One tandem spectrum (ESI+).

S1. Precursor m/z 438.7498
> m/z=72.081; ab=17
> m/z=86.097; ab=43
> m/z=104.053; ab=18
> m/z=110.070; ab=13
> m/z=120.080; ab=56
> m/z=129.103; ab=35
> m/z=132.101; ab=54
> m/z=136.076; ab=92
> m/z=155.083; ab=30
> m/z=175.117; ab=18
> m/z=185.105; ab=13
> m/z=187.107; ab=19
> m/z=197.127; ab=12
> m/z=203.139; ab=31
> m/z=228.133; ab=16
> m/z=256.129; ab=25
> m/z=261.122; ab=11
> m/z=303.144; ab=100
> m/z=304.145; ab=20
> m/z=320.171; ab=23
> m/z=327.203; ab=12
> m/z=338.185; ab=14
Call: Fragments with one fitting formula: 86.097 C5H12N+, 72.081 C4H10N+. RT = 3.6 min

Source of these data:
Source given for the study: food metagenome
MS platform: maXis
Sample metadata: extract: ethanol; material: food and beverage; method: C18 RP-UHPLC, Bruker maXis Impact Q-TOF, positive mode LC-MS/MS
Study: Global Foodomics dataset 3500
Repository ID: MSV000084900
